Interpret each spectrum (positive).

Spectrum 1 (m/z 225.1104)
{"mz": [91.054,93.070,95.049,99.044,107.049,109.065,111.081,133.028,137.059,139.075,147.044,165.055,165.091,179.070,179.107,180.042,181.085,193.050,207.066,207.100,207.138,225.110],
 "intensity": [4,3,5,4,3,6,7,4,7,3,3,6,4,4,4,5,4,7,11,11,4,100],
 "assignment": ["C7H7+ (loss of C3H11NaO4)","C7H9+ (loss of C3H9NaO4)","C6H7O+ (loss of C4H11NaO3)","C5H7O2+ (loss of C5H11NaO2)","C7H7O+ (loss of C3H11NaO3)","C7H9O+ (loss of C3H9NaO3)","C7H11O+ (loss of C3H7NaO3)","","C8H9O2+ (loss of C2H9NaO2)","C8H11O2+ (loss of C2H7NaO2)","","","C10H13O2+ (loss of H5NaO2)","","","","","","","C10H16NaO3+ (loss of H2O)","","precursor"]}
What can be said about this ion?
Best ion formula, uncertain: C10H18NaO4+. This scan alone may not settle the call. RT = 60 s

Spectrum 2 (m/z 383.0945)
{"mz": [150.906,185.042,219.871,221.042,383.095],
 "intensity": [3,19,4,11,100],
 "assignment": ["","C6H10NaO5+ (loss of C9H10O5)","","C9H10NaO5+ (loss of C6H10O5)","precursor"]}
Best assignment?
Likely formula C15H20O10 ([M+Na]+, ion C15H20NaO10+). RT = 55 s.
Possible structures for C15H20O10 [M+Na]+ (probability): Benzoic acid + 1O, 2MeO, O-Hex, COc1cc(C(=O)OC2OC(CO)C(O)C(O)C2O)cc(OC)c1O: 0.15 | Glucosyringic acid, COc1cc(C(=O)O)cc(OC)c1OC1OC(CO)C(O)C(O)C1O: 0.09 | COc1cc(C(=O)OC2OC(CO)C(O)C(O)C2O)cc(O)c1OC: 0.09 | not listed: 0.67

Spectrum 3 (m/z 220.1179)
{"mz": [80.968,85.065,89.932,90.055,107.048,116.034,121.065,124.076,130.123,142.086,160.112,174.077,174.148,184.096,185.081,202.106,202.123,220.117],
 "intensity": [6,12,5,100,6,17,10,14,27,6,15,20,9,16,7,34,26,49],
 "assignment": ["","C5H9O+ (loss of C4H9NO4)","","C3H8NO2+ (loss of C6H10O3)","C7H7O+ (loss of C2H11NO4)","C4H6NO3+ (loss of C5H12O2)","C8H9O+ (loss of CH9NO4)","C7H10NO+ (loss of C2H8O4)","C7H16NO+ (loss of C2H2O4)","C7H12NO2+ (loss of C2H6O3)","","C7H12NO4+ (loss of C2H6O)","","C9H14NO3+ (loss of 2 H2O)","C9H13O4+ (loss of H2O + NH3)","","","precursor"]}
What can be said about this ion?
[M+H]+ of C9H17NO5; probably pantothenic acid, CC(C)(CO)C(O)C(=O)NCCC(=O)O or a near isomer. RT = 34 s.
Possible structures for C9H17NO5 [M+H]+ (probability): pantothenic acid, CC(C)(CO)C(O)C(=O)NCCC(=O)O: 0.47 | not listed: 0.53

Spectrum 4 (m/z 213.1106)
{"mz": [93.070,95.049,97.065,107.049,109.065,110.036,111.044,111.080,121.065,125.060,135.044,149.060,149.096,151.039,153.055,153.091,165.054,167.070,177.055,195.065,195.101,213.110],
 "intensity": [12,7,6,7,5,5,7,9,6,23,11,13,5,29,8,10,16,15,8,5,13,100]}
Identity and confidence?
Precursor loses H2O to 195.101, CH2O2 + H2O to 149.096. By mass alone: 153.091 C9H13O2+, 153.055 C8H9O3+, 149.096 C10H13O+, 125.060 C7H9O2+, 121.065 C8H9O+, 111.080 C7H11O+, 111.044 C6H7O2+, 109.065 C7H9O+, 107.049 C7H7O+, 97.065 C6H9O+, 95.049 C6H7O+, 93.070 C7H9+. Formula: undetermined. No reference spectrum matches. RT = 60 s

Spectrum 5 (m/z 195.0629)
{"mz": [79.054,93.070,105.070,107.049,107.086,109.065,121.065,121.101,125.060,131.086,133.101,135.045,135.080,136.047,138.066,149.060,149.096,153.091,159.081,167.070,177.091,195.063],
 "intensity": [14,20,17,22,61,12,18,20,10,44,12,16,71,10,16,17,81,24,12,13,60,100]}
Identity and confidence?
Best ion formula, uncertain: C8H12NaO4+. RT = 65 s

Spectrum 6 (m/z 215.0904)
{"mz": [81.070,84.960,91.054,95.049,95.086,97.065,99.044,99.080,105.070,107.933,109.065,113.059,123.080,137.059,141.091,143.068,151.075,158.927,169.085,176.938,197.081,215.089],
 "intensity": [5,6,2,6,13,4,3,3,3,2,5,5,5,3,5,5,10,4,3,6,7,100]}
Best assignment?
Precursor loses H2O to 197.081, CH2O2 to 169.085, CH2O2 + H2O to 151.075, C2H2O3 to 141.091. By mass alone: 141.091 C8H13O2+, 113.059 C6H9O2+, 109.065 C7H9O+, 105.070 C8H9+, 99.080 C6H11O+, 99.044 C5H7O2+, 97.065 C6H9O+, 95.086 C7H11+, 95.049 C6H7O+, 91.054 C7H7+, 81.070 C6H9+. Possible markers: 91.054 (benzyl or tropylium). Formula: undetermined. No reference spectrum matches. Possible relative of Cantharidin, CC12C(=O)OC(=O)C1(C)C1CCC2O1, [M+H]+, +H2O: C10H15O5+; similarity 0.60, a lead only. RT = 65 s

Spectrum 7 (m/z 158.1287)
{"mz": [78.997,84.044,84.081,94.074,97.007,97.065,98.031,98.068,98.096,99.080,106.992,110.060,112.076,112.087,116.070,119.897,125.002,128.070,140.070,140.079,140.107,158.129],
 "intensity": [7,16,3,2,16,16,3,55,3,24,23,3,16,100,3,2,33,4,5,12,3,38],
 "assignment": ["","C4H6NO+ (loss of C3H10N2)","","","","C6H9O+ (loss of CH7N3)","","","","C6H11O+ (loss of CH5N3)","","","C6H10NO+ (loss of CH6N2)","C5H10N3+ (loss of C2H6O)","","","","","","","","precursor"]}
What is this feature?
Best ion formula, uncertain: C7H16N3O+. RT = 42 s

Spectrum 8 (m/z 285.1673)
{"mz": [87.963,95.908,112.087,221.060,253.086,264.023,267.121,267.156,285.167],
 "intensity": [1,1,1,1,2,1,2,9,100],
 "assignment": ["","","","","","","","C13H24NaO4+ (loss of H2O)","precursor"]}
What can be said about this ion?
Best ion formula, uncertain: C13H26NaO5+. RT = 62 s

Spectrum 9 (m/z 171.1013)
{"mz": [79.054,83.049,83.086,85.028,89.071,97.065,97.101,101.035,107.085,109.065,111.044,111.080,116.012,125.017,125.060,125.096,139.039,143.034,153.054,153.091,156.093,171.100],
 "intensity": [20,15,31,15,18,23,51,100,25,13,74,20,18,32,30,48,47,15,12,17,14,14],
 "assignment": ["C6H7+ (loss of C3H8O3)","C5H7O+ (loss of C4H8O2)","C6H11+ (loss of C3H4O3)","C4H5O2+ (loss of C5H10O)","","C6H9O+ (loss of C3H6O2)","C7H13+ (loss of C2H2O3)","","C8H11+ (loss of CH2O2 + H2O)","C7H9O+ (loss of C2H6O2)","C6H7O2+ (loss of C3H8O)","C7H11O+ (loss of C2H4O2)","","","C7H9O2+ (loss of C2H6O)","","","","","C9H13O2+ (loss of H2O)","","precursor"]}
Best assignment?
Likely formula C9H14O3 ([M+H]+, ion C9H15O3+). RT = 61 s.
Possible structures for C9H14O3 [M+H]+ (probability): 4-hydroxybut-2-enyl 2-methylbut-2-enoate, CC=C(C)C(=O)OCC=CCO: 0.15 | 4-hydroxybut-2-enyl 3-methylbut-2-enoate, CC(C)=CC(=O)OCC=CCO: 0.06 | not listed: 0.79

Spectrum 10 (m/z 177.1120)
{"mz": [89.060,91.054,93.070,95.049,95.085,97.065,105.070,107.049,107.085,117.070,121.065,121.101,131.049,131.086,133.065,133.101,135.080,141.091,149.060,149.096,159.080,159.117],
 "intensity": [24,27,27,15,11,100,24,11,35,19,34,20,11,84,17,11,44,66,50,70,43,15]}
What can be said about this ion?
Likely formula C8H16O4 ([M+H]+, ion C8H17O4+). RT = 38 s

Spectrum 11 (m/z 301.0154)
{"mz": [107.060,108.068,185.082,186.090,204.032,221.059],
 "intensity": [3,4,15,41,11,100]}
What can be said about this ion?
Precursor loses SO3 to 221.059. Ranked ion formulas (unconfirmed): C10H10ClN4O3S+ (96% of fragment height). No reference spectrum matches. RT = 36 s

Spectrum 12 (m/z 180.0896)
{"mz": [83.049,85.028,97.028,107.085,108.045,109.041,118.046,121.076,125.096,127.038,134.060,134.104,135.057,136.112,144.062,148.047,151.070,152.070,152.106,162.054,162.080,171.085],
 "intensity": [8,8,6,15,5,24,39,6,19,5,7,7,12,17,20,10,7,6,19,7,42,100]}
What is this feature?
Precursor loses H2O to 162.080. By mass alone: 121.076 C7H9N2+, 107.085 C8H11+. Formula: undetermined. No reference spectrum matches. RT = 52 s

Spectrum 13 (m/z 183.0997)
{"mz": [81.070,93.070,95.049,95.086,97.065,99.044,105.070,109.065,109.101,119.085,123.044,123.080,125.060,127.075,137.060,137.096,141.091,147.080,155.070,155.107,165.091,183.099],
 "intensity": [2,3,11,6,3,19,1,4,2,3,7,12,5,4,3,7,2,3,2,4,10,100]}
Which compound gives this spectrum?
By mass alone: 155.107 C9H15O2+, 155.070 C8H11O3+, 141.091 C8H13O2+, 137.096 C9H13O+, 137.060 C8H9O2+, 127.075 C7H11O2+, 125.060 C7H9O2+, 123.044 C7H7O2+, 119.085 C9H11+, 109.101 C8H13+, 109.065 C7H9O+, 105.070 C8H9+, 99.044 C5H7O2+, 97.065 C6H9O+, 95.086 C7H11+, 95.049 C6H7O+, 93.070 C7H9+. Formula: undetermined. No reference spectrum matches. RT = 59 s

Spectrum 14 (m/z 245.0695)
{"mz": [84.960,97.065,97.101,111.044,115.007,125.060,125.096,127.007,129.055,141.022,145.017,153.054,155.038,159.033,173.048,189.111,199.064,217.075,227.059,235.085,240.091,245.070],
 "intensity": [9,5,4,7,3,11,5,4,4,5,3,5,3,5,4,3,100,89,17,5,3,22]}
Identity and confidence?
Reads as metal adduct ion. RT = 54 s

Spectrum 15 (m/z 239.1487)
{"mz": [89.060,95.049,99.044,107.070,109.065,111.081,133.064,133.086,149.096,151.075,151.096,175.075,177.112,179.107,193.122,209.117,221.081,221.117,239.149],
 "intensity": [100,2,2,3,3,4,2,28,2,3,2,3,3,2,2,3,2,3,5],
 "assignment": ["C4H9O2+ (*CCOCCO)","","","","","","","C6H13O3+ (*CCOCCOCCO)","","","","","","","","","","","precursor"]}
Best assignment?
[M+H]+ of C10H22O6, probably pentaethylene glycol, OCCOCCOCCOCCOCCO. RT = 61 s.
Possible structures for C10H22O6 [M+H]+ (probability): pentaethylene glycol, OCCOCCOCCOCCOCCO: 0.86 | not listed: 0.14

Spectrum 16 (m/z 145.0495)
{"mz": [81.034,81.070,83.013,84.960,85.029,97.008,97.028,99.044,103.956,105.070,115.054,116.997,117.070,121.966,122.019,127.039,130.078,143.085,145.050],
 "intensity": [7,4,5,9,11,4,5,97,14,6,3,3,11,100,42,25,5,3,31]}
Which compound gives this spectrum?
Ion formula C6H9O4+; adduct and structure open. RT = 69 s

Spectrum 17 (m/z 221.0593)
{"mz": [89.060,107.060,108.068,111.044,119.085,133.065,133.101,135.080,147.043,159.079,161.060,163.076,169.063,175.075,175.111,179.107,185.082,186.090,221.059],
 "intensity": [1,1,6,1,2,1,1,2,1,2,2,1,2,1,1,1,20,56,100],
 "assignment": ["","","","","","","","","","","","","","","","","C10H9N4+ (loss of HCl)","C10H10N4+•","precursor"]}
Best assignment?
Likely formula C10H9ClN4 ([M+H]+, ion C10H10ClN4+). This scan alone may not settle the call. RT = 50 s

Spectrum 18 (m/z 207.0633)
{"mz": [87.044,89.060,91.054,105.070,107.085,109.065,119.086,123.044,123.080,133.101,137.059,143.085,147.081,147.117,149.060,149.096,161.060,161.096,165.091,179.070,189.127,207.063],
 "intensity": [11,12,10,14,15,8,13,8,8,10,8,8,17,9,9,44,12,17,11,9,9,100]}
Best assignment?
By mass alone: 123.044 C7H7O2+, 119.086 C9H11+, 109.065 C7H9O+, 107.085 C8H11+, 105.070 C8H9+, 91.054 C7H7+, 89.060 C4H9O2+, 87.044 C4H7O2+. Possible markers: 91.054 (benzyl or tropylium), 89.060 (polyethylene glycol unit). Formula: undetermined. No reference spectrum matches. RT = 60 s

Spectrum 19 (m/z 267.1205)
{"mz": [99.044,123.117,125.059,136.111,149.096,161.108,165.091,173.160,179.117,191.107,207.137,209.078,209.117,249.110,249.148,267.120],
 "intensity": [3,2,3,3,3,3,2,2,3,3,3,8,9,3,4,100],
 "assignment": ["C5H7O2+ (loss of C7H13NaO3)","C9H15+ (loss of C3H5NaO5)","C7H9O2+ (loss of C5H11NaO3)","","C10H13O+ (loss of C2H7NaO4)","","C10H13O2+ (loss of C2H7NaO3)","","","C12H15O2+ (loss of H5NaO3)","","C9H14NaO4+ (loss of C3H6O)","C12H17O3+ (loss of H3NaO2)","C12H18NaO4+ (loss of H2O)","","precursor"]}
What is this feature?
Best ion formula, uncertain: C12H20NaO5+. This scan alone may not settle the call. RT = 48 s

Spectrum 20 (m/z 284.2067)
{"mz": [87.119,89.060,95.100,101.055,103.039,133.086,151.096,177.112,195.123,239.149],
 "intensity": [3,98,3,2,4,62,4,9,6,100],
 "assignment": ["","C4H9O2+ (loss of C8H21NO4)","","","C4H7O3+ (loss of C8H23NO3)","C6H13O3+ (loss of C6H17NO3)","C6H15O4+ (loss of C6H15NO2)","","C8H19O5+ (loss of C4H11NO)","C10H23O6+ (loss of C2H7N)"]}
What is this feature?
Tentatively 3,6,9,12,15-Pentaoxaheptadecan-1-ol, CCOCCOCCOCCOCCOCCO (C12H26O6, [M+NH4]+). RT = 51 s.
Possible structures for C12H26O6 [M+NH4]+ (probability): 3,6,9,12,15-Pentaoxaheptadecan-1-ol, CCOCCOCCOCCOCCOCCO: 0.55 | not listed: 0.45

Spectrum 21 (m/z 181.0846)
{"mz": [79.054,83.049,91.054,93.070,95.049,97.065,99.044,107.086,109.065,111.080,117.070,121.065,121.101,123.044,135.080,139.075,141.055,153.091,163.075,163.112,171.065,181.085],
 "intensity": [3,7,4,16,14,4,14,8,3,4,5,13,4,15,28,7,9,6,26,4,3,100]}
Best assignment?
Precursor loses H2O to 163.075, CO to 153.091, C2H2O to 139.075, C2H4O2 to 121.065. By mass alone: 141.055 C7H9O3+, 123.044 C7H7O2+, 121.101 C9H13+, 121.065 C8H9O+, 117.070 C9H9+, 111.080 C7H11O+, 109.065 C7H9O+, 107.086 C8H11+, 99.044 C5H7O2+, 97.065 C6H9O+, 95.049 C6H7O+, 93.070 C7H9+, 91.054 C7H7+, 83.049 C5H7O+, 79.054 C6H7+. Formula: undetermined. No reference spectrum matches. RT = 64 s

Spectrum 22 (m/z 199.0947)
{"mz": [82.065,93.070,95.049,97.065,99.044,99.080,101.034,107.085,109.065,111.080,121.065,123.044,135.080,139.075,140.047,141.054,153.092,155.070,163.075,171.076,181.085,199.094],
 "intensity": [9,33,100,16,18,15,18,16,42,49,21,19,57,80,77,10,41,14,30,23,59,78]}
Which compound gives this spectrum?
Precursor loses H2O to 181.085. By mass alone: 171.076 C7H11N2O3+, 155.070 C8H11O3+, 141.054 C7H9O3+, 123.044 C7H7O2+, 121.065 C8H9O+, 111.080 C7H11O+, 109.065 C7H9O+, 107.085 C8H11+, 99.080 C6H11O+, 99.044 C5H7O2+, 97.065 C6H9O+, 95.049 C6H7O+, 93.070 C7H9+, 82.065 C5H8N+. Formula: undetermined. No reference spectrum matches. RT = 41 s

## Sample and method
Source given for the study: Homo sapiens
Mass spectrometer: Q Exactive
Setting: house
Extract: ethanol
Material: surface swab
Project: Homechem LCMS data
